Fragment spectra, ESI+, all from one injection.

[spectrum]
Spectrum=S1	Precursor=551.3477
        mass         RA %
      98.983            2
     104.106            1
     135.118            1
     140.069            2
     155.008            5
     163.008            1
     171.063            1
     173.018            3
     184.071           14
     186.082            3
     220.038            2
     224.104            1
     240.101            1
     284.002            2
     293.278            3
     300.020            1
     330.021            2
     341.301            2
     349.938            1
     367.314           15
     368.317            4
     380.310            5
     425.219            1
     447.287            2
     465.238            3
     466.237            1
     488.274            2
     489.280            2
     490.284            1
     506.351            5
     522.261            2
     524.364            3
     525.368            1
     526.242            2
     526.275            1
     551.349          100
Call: By mass alone: 104.106 C5H14NO+. Elutes at 6.8 min.

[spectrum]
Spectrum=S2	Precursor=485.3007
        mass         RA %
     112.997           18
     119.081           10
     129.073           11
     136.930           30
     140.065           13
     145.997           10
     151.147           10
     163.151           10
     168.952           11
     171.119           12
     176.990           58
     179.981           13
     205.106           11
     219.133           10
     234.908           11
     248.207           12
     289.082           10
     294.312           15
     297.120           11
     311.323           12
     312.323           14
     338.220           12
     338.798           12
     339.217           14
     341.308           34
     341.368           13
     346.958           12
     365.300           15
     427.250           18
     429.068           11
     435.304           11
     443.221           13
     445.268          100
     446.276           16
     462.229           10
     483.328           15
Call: By mass alone: 151.147 C11H19+, 119.081 C4H11N2O2+. Elutes at 7.1 min.

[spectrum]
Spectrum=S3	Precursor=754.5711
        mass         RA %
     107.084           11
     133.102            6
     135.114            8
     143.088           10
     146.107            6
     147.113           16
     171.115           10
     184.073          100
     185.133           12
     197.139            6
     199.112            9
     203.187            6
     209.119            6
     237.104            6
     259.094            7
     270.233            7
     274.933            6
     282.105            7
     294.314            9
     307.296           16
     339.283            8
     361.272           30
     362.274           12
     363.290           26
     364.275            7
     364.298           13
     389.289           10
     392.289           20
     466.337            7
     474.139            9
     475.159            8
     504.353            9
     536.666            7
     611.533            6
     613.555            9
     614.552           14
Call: Tentative composition C43H81NO7P+. Elutes at 9.3 min.

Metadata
Organism or sample type: Homo sapiens
MS platform: maXis
Material: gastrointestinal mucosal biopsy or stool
Method: organic extract, maXis
Data set: Human dataset
Tags: Human, Gastrointestinal tract
